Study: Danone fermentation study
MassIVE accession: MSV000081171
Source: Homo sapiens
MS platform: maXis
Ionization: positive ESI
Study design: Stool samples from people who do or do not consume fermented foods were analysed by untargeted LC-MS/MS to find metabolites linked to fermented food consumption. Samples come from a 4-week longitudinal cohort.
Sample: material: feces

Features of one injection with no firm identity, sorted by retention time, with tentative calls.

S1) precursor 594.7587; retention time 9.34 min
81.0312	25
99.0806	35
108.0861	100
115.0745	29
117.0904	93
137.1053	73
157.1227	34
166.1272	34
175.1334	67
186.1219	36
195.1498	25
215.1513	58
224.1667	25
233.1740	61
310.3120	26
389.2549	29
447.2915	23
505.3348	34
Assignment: Small ions: 117.0904 C6H13O2+, 99.0806 C6H11O+. No formula scored well. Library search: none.

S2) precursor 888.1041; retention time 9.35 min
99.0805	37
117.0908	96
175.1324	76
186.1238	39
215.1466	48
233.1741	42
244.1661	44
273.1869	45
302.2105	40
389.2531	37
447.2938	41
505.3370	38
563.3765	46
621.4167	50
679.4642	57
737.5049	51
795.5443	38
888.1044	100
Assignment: Small ions: 117.0908 C6H13O2+, 99.0805 C6H11O+. No formula scored well. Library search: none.

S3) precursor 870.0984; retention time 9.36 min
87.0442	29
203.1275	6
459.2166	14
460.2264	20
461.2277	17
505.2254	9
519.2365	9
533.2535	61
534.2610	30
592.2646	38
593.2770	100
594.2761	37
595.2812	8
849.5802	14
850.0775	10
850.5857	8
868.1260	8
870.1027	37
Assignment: Small ions: 87.0442 C4H7O2+. No formula scored well. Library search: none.

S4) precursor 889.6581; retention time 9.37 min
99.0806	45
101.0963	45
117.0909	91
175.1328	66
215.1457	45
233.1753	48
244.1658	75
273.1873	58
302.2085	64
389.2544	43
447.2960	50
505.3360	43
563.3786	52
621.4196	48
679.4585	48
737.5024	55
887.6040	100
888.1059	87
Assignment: Small ions: 117.0909 C6H13O2+, 101.0963 C6H13O+, 99.0806 C6H11O+. No formula scored well. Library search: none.

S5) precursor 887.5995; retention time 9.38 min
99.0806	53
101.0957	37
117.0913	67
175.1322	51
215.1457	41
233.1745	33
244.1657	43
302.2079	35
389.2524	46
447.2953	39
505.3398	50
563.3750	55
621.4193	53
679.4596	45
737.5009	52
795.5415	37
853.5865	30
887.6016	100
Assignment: Small ions: 117.0913 C6H13O2+, 101.0957 C6H13O+, 99.0806 C6H11O+. No formula scored well. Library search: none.

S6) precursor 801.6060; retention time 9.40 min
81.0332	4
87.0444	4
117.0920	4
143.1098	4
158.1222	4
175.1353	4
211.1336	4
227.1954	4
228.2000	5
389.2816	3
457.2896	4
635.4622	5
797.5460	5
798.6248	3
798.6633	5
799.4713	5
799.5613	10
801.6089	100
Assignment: Small ions: 87.0444 C4H7O2+, 81.0332 C5H5O+. No formula scored well. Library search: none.

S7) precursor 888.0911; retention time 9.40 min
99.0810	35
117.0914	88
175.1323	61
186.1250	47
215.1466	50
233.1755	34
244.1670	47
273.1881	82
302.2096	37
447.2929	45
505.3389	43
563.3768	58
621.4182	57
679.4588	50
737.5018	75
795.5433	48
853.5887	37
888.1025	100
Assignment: No formula scored well. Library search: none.

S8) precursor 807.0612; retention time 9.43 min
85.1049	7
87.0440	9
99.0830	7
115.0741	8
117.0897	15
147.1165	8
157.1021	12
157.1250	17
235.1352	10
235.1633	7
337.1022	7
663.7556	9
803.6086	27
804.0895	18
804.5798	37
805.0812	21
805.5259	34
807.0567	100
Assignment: Small ions: 147.1165 C11H15+, 87.0440 C4H7O2+. No formula scored well. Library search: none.
